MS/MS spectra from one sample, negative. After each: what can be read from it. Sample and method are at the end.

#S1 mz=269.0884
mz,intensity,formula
80.0610,11,
104.9527,24,
113.0592,25,
118.9684,12,
159.0137,23,C2H7O8- (C7H10O lost)
187.0089,56,C3H7O9- (C6H10 lost)
209.0664,100,C7H13O7- (C2H4O2 lost)
Best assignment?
Best ion formula, uncertain: C9H17O9-. A better scan would help confirm this. Estimated probability 0.82. Observed at 11.6 min. Energy setting: 30.

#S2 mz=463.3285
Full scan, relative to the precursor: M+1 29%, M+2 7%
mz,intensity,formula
71.7843,11,
95.3265,12,
99.0443,13,C5H7O2-
161.6135,12,
220.6856,15,
331.2700,16,
403.3056,100,C22H43O6- (C2H4O2 lost)
Annotation?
Best ion formula, uncertain: C24H47O8-. Estimated probability 0.84. Observed at 12.4 min. Energy setting: 30.
Candidates for C22H44O6 [M+CH3COO]-, with the chance of each: 2-hexadecoxy-6-(hydroxymethyl)oxane-3,4,5-triol, CCCCCCCCCCCCCCCCOC1OC(CO)C(O)C(O)C1O: 0.15; something else: 0.85

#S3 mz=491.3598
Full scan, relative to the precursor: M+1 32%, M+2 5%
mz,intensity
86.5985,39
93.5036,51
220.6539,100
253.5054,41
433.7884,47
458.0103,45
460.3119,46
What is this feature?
Best ion formula, uncertain: C26H51O8-. A better scan would help confirm this. Much of the strong signal is not assigned to this ion. Observed at 11.6 min. Energy setting: 30.

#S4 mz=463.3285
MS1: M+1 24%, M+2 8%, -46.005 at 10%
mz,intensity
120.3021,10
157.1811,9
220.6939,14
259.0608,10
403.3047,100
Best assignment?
Composition C24H47O8-; not identified further. Observed at 12.6 min. Energy setting: 30.

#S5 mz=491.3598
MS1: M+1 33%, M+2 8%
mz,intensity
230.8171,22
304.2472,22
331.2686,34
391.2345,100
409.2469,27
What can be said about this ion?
Best ion formula, uncertain: C26H51O8-. A better scan would help confirm this. Observed at 11.3 min. Energy setting: 30.

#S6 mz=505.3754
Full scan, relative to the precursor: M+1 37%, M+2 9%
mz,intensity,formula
213.1562,15,
331.2674,20,
445.3536,100,C25H49O6- (C2H4O2 lost)
Best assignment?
Best ion formula, uncertain: C27H53O8-. Estimated probability 0.76. Observed at 11.6 min. Energy setting: 30.

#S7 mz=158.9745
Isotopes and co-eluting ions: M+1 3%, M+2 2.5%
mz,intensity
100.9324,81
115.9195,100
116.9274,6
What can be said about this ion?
Likely inorganic or metal-containing ion. Estimated probability 0.80. Observed at 12.7 min. Energy setting: 30.

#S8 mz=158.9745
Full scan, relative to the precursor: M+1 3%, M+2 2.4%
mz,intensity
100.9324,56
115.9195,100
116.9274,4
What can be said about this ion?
Likely inorganic or metal-containing ion. Estimated probability 0.80. Observed at 11.4 min. Energy setting: 30.

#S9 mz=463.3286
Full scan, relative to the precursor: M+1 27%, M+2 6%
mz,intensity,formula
85.8702,6,
133.9174,5,
162.9716,8,
230.9558,6,
331.2668,10,
403.3070,100,C22H43O6- (C2H4O2 lost)
427.7507,6,
Annotation?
Composition C24H47O8-; not identified further. A better scan would help confirm this. Estimated probability 0.92. Observed at 11.6 min. Energy setting: 30.
Candidates for C22H44O6 [M+CH3COO]-, with the chance of each: 2-hexadecoxy-6-(hydroxymethyl)oxane-3,4,5-triol, CCCCCCCCCCCCCCCCOC1OC(CO)C(O)C(O)C1O: 0.18; something else: 0.82

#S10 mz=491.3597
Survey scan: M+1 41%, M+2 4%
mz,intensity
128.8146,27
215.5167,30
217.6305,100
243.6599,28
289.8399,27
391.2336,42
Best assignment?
Best ion formula, uncertain: C26H51O8-. A better scan would help confirm this. Much of the strong signal is not assigned to this ion. Observed at 11.5 min. Energy setting: 30.

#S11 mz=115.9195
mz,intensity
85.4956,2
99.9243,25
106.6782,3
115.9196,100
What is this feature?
Likely inorganic or metal-containing ion. A better scan would help confirm this. Estimated probability 0.78. Observed at 12.4 min. Energy setting: 30.

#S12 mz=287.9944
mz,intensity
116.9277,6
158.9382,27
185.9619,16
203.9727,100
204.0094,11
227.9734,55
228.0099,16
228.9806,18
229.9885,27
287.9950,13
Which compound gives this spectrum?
Likely inorganic or metal-containing ion. Estimated probability 0.80. The spectrum may be mixed. Observed at 12.6 min. Energy setting: 30.

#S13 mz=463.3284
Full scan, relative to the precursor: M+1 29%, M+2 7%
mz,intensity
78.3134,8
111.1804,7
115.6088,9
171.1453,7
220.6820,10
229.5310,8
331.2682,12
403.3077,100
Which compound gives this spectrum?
Composition C24H47O8-; not identified further. Observed at 12.6 min. Energy setting: 30.

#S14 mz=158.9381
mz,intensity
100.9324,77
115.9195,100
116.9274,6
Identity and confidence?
Likely inorganic or metal-containing ion. Estimated probability 0.80. The spectrum may be mixed. Observed at 12.6 min. Energy setting: 30.

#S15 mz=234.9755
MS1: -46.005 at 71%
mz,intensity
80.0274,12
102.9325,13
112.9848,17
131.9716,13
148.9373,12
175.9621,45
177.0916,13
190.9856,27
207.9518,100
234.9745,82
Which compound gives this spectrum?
Likely inorganic or metal-containing ion. Estimated probability 0.80. Observed at 11.6 min. Energy setting: 30.

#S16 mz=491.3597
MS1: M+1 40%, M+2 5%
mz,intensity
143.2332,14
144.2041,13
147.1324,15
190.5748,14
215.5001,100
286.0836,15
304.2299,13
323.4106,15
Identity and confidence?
Best ion formula, uncertain: C26H51O8-. A better scan would help confirm this. Much of the strong signal is not assigned to this ion. Observed at 12.0 min. Energy setting: 30.

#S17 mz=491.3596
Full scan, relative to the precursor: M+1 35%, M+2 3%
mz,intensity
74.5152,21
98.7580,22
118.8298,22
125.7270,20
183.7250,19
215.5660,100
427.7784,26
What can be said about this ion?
Best ion formula, uncertain: C26H51O8-. A better scan would help confirm this. Much of the strong signal is not assigned to this ion. Observed at 12.0 min. Energy setting: 30.

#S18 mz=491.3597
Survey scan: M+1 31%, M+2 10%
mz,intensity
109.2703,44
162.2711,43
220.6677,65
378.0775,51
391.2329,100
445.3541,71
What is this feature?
Best ion formula, uncertain: C26H51O8-. Much of the strong signal is not assigned to this ion. Observed at 11.8 min. Energy setting: 30.

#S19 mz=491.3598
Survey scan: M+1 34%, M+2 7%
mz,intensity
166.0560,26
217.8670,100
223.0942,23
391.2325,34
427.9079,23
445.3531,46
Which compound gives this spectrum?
Best ion formula, uncertain: C26H51O8-. A better scan would help confirm this. Much of the strong signal is not assigned to this ion. Observed at 11.7 min. Energy setting: 30.

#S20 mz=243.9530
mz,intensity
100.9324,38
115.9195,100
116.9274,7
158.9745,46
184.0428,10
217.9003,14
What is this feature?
Likely inorganic or metal-containing ion. Estimated probability 0.80. Observed at 12.6 min. Energy setting: 30.

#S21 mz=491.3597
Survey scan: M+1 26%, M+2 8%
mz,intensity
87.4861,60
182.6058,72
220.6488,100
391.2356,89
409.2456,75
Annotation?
Composition C26H51O8-; not identified further. A better scan would help confirm this. Much of the strong signal is not assigned to this ion. Observed at 11.4 min. Energy setting: 30.

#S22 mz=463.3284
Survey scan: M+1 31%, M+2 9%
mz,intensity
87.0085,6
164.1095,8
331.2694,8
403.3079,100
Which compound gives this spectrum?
Composition C24H47O8-; not identified further. A better scan would help confirm this. Observed at 12.0 min. Energy setting: 30.

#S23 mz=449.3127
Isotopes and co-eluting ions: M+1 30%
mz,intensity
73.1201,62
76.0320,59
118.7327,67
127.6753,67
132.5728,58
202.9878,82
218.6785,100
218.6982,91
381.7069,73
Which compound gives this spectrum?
Best ion formula, uncertain: C23H45O8-. A better scan would help confirm this. Much of the strong signal is not assigned to this ion. Observed at 11.3 min. Energy setting: 30.

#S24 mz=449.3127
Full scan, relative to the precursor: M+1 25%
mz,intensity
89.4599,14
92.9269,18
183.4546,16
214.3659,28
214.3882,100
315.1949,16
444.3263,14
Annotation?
Best ion formula, uncertain: C23H45O8-. A better scan would help confirm this. Much of the strong signal is not assigned to this ion. Observed at 11.5 min. Energy setting: 30.

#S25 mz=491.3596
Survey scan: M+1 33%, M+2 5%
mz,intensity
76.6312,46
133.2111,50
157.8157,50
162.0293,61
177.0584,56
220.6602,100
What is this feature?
Best ion formula, uncertain: C26H51O8-. A better scan would help confirm this. Much of the strong signal is not assigned to this ion. Observed at 12.1 min. Energy setting: 30.

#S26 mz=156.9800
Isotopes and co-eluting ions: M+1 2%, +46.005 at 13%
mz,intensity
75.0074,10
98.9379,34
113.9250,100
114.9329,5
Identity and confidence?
Likely inorganic or metal-containing ion. Estimated probability 0.80. Observed at 12.7 min. Energy setting: 30.

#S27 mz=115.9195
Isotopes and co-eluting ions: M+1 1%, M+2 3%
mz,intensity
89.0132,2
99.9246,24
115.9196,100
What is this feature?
Likely inorganic or metal-containing ion. A better scan would help confirm this. Estimated probability 0.78. Observed at 12.6 min. Energy setting: 30.

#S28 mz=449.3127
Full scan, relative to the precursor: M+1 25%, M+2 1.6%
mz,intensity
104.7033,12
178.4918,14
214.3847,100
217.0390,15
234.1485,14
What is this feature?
Best ion formula, uncertain: C23H45O8-. A better scan would help confirm this. Much of the strong signal is not assigned to this ion. Observed at 11.8 min. Energy setting: 30.

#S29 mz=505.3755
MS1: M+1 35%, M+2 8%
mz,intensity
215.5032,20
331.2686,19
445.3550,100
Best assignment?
Composition C27H53O8-; not identified further. Observed at 12.4 min. Energy setting: 30.

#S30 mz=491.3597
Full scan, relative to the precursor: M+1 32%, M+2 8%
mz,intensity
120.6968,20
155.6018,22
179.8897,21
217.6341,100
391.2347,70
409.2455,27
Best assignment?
Best ion formula, uncertain: C26H51O8-. Much of the strong signal is not assigned to this ion. Observed at 11.3 min. Energy setting: 30.

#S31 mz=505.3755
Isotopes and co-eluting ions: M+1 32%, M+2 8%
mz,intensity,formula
213.7190,25,
331.2682,20,
445.3544,100,C25H49O6- (C2H4O2 lost)
What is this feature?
Composition C27H53O8-; not identified further. A better scan would help confirm this. Estimated probability 0.90. Observed at 12.1 min. Energy setting: 30.

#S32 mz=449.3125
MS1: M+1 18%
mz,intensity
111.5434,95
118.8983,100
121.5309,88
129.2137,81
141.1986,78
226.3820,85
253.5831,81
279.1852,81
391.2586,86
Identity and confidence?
Best ion formula, uncertain: C23H45O8-. A better scan would help confirm this. Much of the strong signal is not assigned to this ion. Observed at 12.1 min. Energy setting: 30.

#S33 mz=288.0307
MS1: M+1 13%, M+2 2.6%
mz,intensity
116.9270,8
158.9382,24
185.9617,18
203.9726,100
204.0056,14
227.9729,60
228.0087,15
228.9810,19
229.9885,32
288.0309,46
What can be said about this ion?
Likely inorganic or metal-containing ion. Estimated probability 0.80. Observed at 12.6 min. Energy setting: 30.

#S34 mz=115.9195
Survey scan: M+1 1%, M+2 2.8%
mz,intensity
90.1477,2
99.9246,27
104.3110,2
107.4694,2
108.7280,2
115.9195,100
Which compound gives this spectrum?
Likely inorganic or metal-containing ion. A better scan would help confirm this. Estimated probability 0.78. Observed at 12.5 min. Energy setting: 30.

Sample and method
Organism or sample type: Homo sapiens
Mass spectrometer: Thermo Q Exactive HF hybrid Orbitrap
This injection: time: 6 days; method: reversed phase C18, negative mode; genotype: HADHA mutant; material: iPSC-derived cardiomyocytes; mass range: lowmz; treatment: fatty acid supplementation
Dataset: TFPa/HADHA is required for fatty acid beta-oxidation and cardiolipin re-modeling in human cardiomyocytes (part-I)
